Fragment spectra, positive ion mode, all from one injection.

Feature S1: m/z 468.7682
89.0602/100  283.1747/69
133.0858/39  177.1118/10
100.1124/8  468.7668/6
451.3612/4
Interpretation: By mass alone: 133.0858 C6H13O3+, 100.1124 C6H14N+, 89.0602 C4H9O2+. Often a marker: 133.0858 (polyethylene glycol unit), 89.0602 (polyethylene glycol unit); isomers are possible. No confident formula. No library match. Retention time: 313 s.

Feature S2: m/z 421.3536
89.0608/100  239.1501/50 [C10H23O6+]
133.0866/35  155.0108/17
183.0425/15  57.0710/9
98.9853/7  177.1139/6
195.1222/5 [C8H19O5+]  151.0975/5 [C6H15O4+]
Interpretation: C23H49O6+; most likely C23H48O6 as [M+H]+. No structure assigned. This scan alone may not settle the call. Retention time: 335 s.
Structure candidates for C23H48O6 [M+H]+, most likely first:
- 2-[2-[2-[2-(2-tridecoxyethoxy)ethoxy]ethoxy]ethoxy]ethanol, CCCCCCCCCCCCCOCCOCCOCCOCCOCCO 0.30
- other 0.70

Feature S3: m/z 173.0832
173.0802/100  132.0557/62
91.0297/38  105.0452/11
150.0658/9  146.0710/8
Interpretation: By mass alone: 146.0710 C8H8N3+, 132.0557 C7H6N3+, 105.0452 C6H5N2+, 91.0297 C5H3N2+. No confident formula. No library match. Retention time: 465 s.

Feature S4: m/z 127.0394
109.0291/100 [C6H5O2+ (loss of H2O)]  127.0395/77 [precursor]
81.0344/45 [C5H5O+ (loss of CH2O2)]  67.9359/11
69.0345/9 [C4H5O+ (loss of C2H2O2)]  71.0501/8 [C4H7O+ (loss of C2O2)]
99.0448/8 [C5H7O2+ (loss of CO)]  53.0396/7 [C4H5+ (loss of C2H2O3)]
55.0189/4  84.9606/4
Interpretation: Ion formula C6H7O3+; adduct and structure open. This scan alone may not settle the call. Retention time: 528 s.

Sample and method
Acquired on: Orbitrap
Study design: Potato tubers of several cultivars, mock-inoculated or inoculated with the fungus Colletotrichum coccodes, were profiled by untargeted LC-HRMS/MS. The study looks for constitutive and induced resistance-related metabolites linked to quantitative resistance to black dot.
Run type: pooled QC
Keywords: Solanum tuberosum, Colletotrichum coccodes, plant-pathogen interaction
